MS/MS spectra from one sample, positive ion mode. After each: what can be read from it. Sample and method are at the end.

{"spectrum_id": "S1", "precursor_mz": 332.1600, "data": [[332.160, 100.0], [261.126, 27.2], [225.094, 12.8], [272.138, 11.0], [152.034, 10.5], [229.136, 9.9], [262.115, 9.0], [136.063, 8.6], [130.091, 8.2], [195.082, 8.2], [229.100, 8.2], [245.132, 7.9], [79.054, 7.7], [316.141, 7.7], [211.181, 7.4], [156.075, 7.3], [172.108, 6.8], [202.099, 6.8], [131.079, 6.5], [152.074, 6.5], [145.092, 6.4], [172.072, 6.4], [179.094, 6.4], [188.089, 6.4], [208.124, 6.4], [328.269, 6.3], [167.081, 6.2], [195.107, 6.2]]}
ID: Losses from the precursor: C2H4O2 to 272.138. Low-mass fragments fit 79.054 C6H7+. Formula: undetermined. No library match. Retention time: 204 s.

{"spectrum_id": "S2", "precursor_mz": 367.1494, "data": [[188.070, 100.0, "C11H10NO2+"], [229.096, 50.6, "C13H13N2O2+"], [146.060, 39.6, "C9H8NO+"], [183.091, 34.6, "C12H11N2+"], [156.080, 34.4, "C11H10N+"], [144.080, 27.1, "C10H10N+"], [271.104, 20.2, "C12H17NO6+•"], [169.079, 19.7], [170.058, 19.4, "C8H10O4+•"], [130.063, 17.7], [168.079, 16.8, "C9H12O3+•"], [270.097, 15.2, "C12H16NO6+"], [118.064, 15.1, "C8H8N+"], [202.088, 13.8], [331.124, 13.8], [184.098, 13.2, "C9H14NO3+"], [215.081, 13.0, "C12H11N2O2+"], [147.063, 12.3], [295.110, 11.5], [267.112, 11.4, "C16H15N2O2+"], [285.123, 11.2, "C16H17N2O3+"], [189.076, 11.1], [228.090, 9.6], [207.102, 9.3, "C12H15O3+"], [208.075, 9.2, "C14H10NO+"], [233.099, 9.1], [237.100, 9.0, "C15H13N2O+"], [182.083, 8.9]]}
ID: Tentatively 1-beta-D-Glucopyranosyl-L-tryptophan, NC(Cc1cn(C2OC(CO)C(O)C(O)C2O)c2ccccc12)C(=O)O or a related isomer (C17H22N2O7, [M+H]+). (p = 0.50). Retention time: 231 s.
Candidates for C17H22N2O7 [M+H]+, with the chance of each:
  1-beta-D-Glucopyranosyl-L-tryptophan, NC(Cc1cn(C2OC(CO)C(O)C(O)C2O)c2ccccc12)C(=O)O (0.18)
  O=CC(NC(Cc1c[nH]c2ccccc12)C(=O)O)C(O)C(O)C(O)CO (in silico) (0.04)
  none of these (0.78)

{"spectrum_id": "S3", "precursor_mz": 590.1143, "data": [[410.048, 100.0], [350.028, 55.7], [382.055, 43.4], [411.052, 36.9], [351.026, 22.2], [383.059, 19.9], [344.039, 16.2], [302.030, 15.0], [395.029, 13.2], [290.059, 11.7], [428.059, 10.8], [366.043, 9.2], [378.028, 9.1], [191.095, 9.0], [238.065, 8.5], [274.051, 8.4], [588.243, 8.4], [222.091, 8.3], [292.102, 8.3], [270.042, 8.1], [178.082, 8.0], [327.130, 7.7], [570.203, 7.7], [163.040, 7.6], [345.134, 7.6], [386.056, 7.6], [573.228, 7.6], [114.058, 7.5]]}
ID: Losses from the precursor: C6H10O5 to 428.059, C6H12O6 to 410.048. Ranked ion formulas (unconfirmed): C18H30N3O15P2+ (score 0.17, explains 97%). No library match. Retention time: 249 s.

{"spectrum_id": "S4", "precursor_mz": 308.1241, "data": [[174.102, 100.0, "C10H12N3+"], [248.101, 92.6, "C12H14N3O3+"], [202.097, 62.3, "C11H12N3O+"], [218.092, 57.1, "C11H12N3O2+"], [306.145, 47.9], [147.090, 35.2], [130.064, 33.4, "C9H8N+"], [148.079, 31.5], [146.082, 26.4, "C6H12NO3+"], [232.108, 25.0, "C12H14N3O2+"], [146.064, 24.8], [159.092, 24.8, "C10H11N2+"], [160.093, 24.5], [249.103, 23.6], [247.114, 22.8], [170.075, 21.4], [191.081, 21.2, "C10H11N2O2+"], [163.123, 20.5, "C10H15N2+"], [175.098, 20.3, "C8H15O4+"], [260.134, 20.0], [121.075, 19.8, "C7H9N2+"], [292.121, 19.8], [193.097, 19.3, "C10H13N2O2+"], [198.109, 19.3], [219.106, 19.1], [186.100, 19.0], [120.080, 18.3, "C8H10N+"], [290.117, 18.1]]}
ID: Ion formula probably C14H18N3O5+. (p = 0.57). Retention time: 235 s.

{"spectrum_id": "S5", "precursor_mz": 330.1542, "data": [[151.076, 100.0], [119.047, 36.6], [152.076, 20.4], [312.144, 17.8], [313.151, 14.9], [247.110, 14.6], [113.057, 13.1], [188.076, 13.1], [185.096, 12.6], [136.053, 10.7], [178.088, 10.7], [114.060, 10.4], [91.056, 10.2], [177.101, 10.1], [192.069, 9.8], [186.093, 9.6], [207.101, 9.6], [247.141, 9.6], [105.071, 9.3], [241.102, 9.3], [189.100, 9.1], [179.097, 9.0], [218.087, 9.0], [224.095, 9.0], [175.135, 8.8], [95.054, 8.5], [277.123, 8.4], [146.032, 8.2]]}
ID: Losses from the precursor: H2O to 312.144. Low-mass fragments fit 105.071 C8H9+. Formula: undetermined. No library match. Retention time: 94 s.

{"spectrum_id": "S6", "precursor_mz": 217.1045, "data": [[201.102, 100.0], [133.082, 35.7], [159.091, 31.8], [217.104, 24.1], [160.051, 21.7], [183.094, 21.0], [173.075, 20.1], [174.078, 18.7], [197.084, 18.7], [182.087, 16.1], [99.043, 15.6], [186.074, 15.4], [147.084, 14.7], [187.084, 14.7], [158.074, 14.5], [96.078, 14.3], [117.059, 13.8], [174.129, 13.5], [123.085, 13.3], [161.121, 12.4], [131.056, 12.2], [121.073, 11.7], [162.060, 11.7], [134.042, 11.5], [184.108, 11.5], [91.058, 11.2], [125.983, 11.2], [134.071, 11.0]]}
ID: Formula: undetermined. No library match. Retention time: 234 s.

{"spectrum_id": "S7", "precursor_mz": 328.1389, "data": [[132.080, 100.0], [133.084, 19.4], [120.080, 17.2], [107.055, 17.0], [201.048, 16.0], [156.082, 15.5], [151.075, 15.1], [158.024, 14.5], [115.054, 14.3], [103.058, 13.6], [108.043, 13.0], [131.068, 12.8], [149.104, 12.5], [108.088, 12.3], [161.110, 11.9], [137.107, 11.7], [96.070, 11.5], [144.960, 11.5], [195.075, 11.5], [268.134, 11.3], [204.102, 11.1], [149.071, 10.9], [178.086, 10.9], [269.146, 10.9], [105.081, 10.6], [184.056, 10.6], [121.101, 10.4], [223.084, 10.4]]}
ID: Low-mass fragments fit 137.107 C8H13N2+, 121.101 C9H13+, 115.054 C9H7+. Formula: undetermined. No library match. Retention time: 197 s.

{"spectrum_id": "S8", "precursor_mz": 379.1493, "data": [[144.080, 100.0, "C10H10N+"], [218.065, 37.5, "C8H12NO6+"], [172.060, 32.3, "C7H10NO4+"], [188.072, 20.0], [182.046, 19.0, "C8H8NO4+"], [136.039, 18.5, "C7H6NO2+"], [377.085, 17.5], [118.064, 16.8, "C8H8N+"], [163.039, 15.7, "C9H7O3+"], [156.107, 15.3], [377.164, 14.7], [228.087, 14.4, "C10H14NO5+"], [156.077, 13.9], [146.061, 13.2], [253.143, 13.0, "C14H21O4+"], [145.081, 12.9], [271.116, 12.9, "C13H19O6+"], [128.057, 12.4], [187.090, 12.2], [115.041, 11.9, "C8H5N+•"], [213.099, 11.9, "C10H15NO4+•"], [229.098, 11.9, "C13H13N2O2+"], [249.159, 11.9, "C14H21N2O2+"], [207.118, 11.7], [215.052, 11.6], [237.130, 11.2], [361.138, 11.2, "C18H21N2O6+"], [200.056, 11.1, "C8H10NO5+"]]}
ID: Ion formula probably C18H23N2O7+. (p = 0.57). Retention time: 267 s.

{"spectrum_id": "S9", "precursor_mz": 223.0708, "data": [[108.043, 100.0, "C6H6NO+"], [160.039, 39.7, "C9H6NO2+"], [106.064, 21.0, "C7H8N+"], [80.048, 17.0], [120.040, 16.2], [139.004, 13.9], [124.037, 12.9], [111.006, 11.0, "C5H3O3+"], [99.003, 10.9], [179.066, 10.3], [134.057, 10.1], [140.002, 9.4], [78.035, 9.2], [133.048, 8.8], [136.092, 8.8], [132.042, 8.7], [178.051, 8.6], [106.027, 8.2], [177.138, 7.9], [108.067, 7.8], [109.050, 7.8], [125.020, 7.5], [135.051, 7.1], [79.057, 7.0], [101.028, 7.0], [149.111, 7.0], [207.067, 6.9], [84.957, 6.8]]}
ID: Ion formula probably C10H11N2O4+. (p = 0.61). Retention time: 74 s.

{"spectrum_id": "S10", "precursor_mz": 298.1864, "data": [[149.108, 100.0, "C9H13N2+"], [239.139, 75.9, "C12H19N2O3+"], [221.129, 29.0, "C12H17N2O2+"], [175.119, 23.2, "C6H15N4O2+"], [298.189, 22.3, "precursor"], [177.105, 20.0], [203.119, 20.0], [162.091, 19.4, "C10H12NO+"], [246.123, 18.3], [208.151, 16.9], [148.098, 15.2, "C6H14NO3+"], [222.076, 14.8], [191.116, 14.7], [161.108, 13.8, "C10H13N2+"], [163.087, 13.6, "C9H11N2O+"], [204.121, 10.8], [123.044, 10.5, "C7H7O2+"], [178.090, 10.5], [133.076, 10.2, "C8H9N2+"], [147.090, 9.9], [134.094, 9.8], [158.088, 9.5], [240.139, 9.2], [135.090, 9.0], [249.090, 8.8], [185.070, 8.6], [281.164, 8.6], [176.088, 8.3]]}
ID: Ion formula probably C13H24N5O3+. (p = 0.51). Retention time: 233 s.

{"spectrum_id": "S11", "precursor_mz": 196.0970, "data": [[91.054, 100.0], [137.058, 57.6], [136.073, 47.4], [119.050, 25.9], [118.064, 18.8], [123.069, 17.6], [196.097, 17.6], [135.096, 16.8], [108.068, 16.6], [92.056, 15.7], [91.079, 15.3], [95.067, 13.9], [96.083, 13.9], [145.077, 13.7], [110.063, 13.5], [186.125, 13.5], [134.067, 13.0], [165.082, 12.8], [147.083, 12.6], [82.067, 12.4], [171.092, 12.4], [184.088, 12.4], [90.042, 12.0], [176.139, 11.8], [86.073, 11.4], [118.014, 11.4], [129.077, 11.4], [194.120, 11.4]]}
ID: Likely formula C10H13NO3 ([M+H]+, ion C10H14NO3+). Much of the strong signal is not assigned to this ion. Retention time: 222 s.

{"spectrum_id": "S12", "precursor_mz": 278.1122, "data": [[200.081, 100.0, "C11H10N3O+"], [172.089, 75.7, "C12H12O+•"], [145.073, 53.4], [170.071, 25.0, "C10H8N3+"], [155.061, 24.8, "C10H7N2+"], [232.106, 19.9, "C12H14N3O2+"], [175.088, 15.9], [134.060, 15.6, "C8H8NO+"], [171.079, 15.6], [198.066, 14.6, "C11H8N3O+"], [157.063, 14.0, "C9H7N3+•"], [83.067, 13.2], [131.060, 12.6, "C8H7N2+"], [185.075, 12.6], [133.038, 12.4], [146.083, 12.2, "C9H10N2+•"], [201.085, 11.4], [231.105, 11.3], [156.063, 11.1], [132.064, 11.0], [233.109, 11.0], [129.106, 10.5], [122.061, 10.3], [199.078, 10.3], [216.110, 10.2], [110.067, 10.0], [149.051, 10.0], [105.043, 9.7]]}
ID: Likely formula C13H15N3O4 ([M+H]+, ion C13H16N3O4+). This scan alone may not settle the call. (p = 0.76). Retention time: 196 s.

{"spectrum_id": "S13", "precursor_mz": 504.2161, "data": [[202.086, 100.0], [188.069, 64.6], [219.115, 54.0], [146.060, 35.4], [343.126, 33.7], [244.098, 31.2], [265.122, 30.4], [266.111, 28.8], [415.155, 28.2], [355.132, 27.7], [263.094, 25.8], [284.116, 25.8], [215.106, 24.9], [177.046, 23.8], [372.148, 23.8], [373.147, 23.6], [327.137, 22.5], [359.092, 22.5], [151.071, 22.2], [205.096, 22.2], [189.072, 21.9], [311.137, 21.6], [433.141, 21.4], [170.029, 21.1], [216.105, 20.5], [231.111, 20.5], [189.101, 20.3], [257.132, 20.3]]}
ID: Ranked ion formulas (unconfirmed): C25H34N3O6S+ (score 0.20, explains 100%). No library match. Retention time: 224 s.

{"spectrum_id": "S14", "precursor_mz": 213.1227, "data": [[123.091, 100.0, "C7H11N2+"], [135.091, 63.9, "C8H11N2+"], [149.107, 60.8, "C9H13N2+"], [177.102, 55.1, "C10H13N2O+"], [134.084, 42.2, "C8H10N2+•"], [108.066, 41.8, "C3H10NO3+"], [147.092, 37.1, "C9H11N2+"], [122.083, 31.9, "C7H10N2+•"], [107.063, 29.2], [121.074, 28.1], [120.066, 19.3, "C4H10NO3+"], [119.065, 19.0], [130.063, 17.6], [143.061, 17.4, "C9H7N2+"], [105.058, 17.3], [150.110, 17.1], [145.070, 17.0], [136.099, 16.8, "C8H12N2+•"], [94.065, 16.6, "C6H8N+"], [132.068, 16.0, "C8H8N2+•"], [148.093, 15.8], [151.089, 15.4], [110.079, 13.8], [148.111, 13.6], [178.107, 13.5], [211.124, 12.8], [93.042, 12.7], [137.109, 12.7]]}
ID: Likely formula C10H16N2O3 ([M+H]+, ion C10H17N2O3+). (p = 0.72). Retention time: 245 s.
Candidates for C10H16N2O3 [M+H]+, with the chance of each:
  CCc1nc(C(O)CO)cnc1CCO (in silico) (0.11)
  none of these (0.89)

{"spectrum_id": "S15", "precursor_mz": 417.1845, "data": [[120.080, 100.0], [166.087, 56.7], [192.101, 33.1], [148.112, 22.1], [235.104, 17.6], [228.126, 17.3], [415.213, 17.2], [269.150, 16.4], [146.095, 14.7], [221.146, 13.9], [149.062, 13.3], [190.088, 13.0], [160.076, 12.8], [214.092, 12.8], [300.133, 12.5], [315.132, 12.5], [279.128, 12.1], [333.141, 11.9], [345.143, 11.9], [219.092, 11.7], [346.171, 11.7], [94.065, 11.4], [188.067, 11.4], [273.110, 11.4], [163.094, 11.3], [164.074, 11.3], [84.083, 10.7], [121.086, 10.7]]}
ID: Low-mass fragments fit 148.112 C10H14N+, 120.080 C8H10N+, 94.065 C6H8N+. Often a marker: 120.080 (phenylalanine immonium); isomers are possible. Formula: undetermined. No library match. Retention time: 81 s.

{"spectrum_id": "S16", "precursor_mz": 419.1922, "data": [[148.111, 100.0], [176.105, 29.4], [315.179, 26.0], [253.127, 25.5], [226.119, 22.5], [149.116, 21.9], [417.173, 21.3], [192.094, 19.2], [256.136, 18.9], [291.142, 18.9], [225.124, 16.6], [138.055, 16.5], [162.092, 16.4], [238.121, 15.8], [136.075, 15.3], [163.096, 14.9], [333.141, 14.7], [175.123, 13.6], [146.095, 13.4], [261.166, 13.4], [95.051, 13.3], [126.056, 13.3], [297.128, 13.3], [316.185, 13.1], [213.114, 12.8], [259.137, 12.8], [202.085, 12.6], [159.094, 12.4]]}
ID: Low-mass fragments fit 126.056 C6H8NO2+. Formula: undetermined. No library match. Retention time: 246 s.

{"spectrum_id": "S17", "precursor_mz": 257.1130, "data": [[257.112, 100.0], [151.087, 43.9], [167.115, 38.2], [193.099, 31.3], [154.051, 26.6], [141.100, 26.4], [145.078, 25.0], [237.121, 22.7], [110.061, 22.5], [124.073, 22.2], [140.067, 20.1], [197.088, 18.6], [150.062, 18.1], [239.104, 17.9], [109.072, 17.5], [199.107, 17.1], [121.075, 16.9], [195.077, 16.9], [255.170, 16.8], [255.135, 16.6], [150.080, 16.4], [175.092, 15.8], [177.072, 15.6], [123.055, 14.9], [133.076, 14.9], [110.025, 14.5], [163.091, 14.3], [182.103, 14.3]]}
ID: Ion formula probably C11H17N2O5+. Retention time: 44 s.

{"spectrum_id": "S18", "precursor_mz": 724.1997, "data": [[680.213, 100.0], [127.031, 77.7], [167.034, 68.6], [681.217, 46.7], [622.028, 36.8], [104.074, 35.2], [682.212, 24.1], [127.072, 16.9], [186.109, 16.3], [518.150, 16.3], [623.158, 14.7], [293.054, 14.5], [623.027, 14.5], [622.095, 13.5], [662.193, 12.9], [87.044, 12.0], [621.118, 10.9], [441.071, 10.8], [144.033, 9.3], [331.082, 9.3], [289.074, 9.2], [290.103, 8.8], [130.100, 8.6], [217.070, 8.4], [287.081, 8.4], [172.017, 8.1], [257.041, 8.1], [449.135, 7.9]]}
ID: Losses from the precursor: CO2 to 680.213. Low-mass fragments fit 87.044 C4H7O2+. Formula: undetermined. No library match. Retention time: 143 s.

{"spectrum_id": "S19", "precursor_mz": 247.1431, "data": [[247.144, 100.0, "precursor"], [229.132, 15.7, "C14H17N2O+"], [135.090, 10.4], [203.116, 7.7, "C12H15N2O+"], [201.139, 6.1, "C13H17N2+"], [174.113, 5.4], [186.116, 5.1], [185.106, 4.8, "C12H13N2+"], [161.072, 4.3, "C9H9N2O+"], [201.102, 4.1, "C12H13N2O+"], [211.123, 3.7, "C14H15N2+"], [179.084, 3.6], [131.060, 3.5, "C8H7N2+"], [108.076, 3.5], [187.122, 3.5, "C12H15N2+"], [219.113, 3.3, "C12H15N2O2+"], [161.107, 3.3, "C10H13N2+"], [177.110, 3.1], [91.054, 3.0, "C7H7+"], [199.122, 2.9, "C13H15N2+"], [230.135, 2.9], [231.111, 2.6], [95.046, 2.6], [106.066, 2.4, "C7H8N+"], [177.055, 2.4], [183.074, 2.2], [200.132, 2.2, "C13H16N2+•"], [132.074, 2.1]]}
ID: Ion formula probably C14H19N2O2+. (p = 0.53). Retention time: 261 s.

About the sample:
Organism or sample type: Solanum tuberosum
Mass spectrometer: maXis Impact
Study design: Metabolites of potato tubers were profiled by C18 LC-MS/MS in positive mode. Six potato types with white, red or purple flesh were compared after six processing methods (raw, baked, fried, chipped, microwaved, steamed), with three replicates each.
Strain: All Blue
Material: potato tuber
Flesh color: Purple
Treatment: Fries
Method: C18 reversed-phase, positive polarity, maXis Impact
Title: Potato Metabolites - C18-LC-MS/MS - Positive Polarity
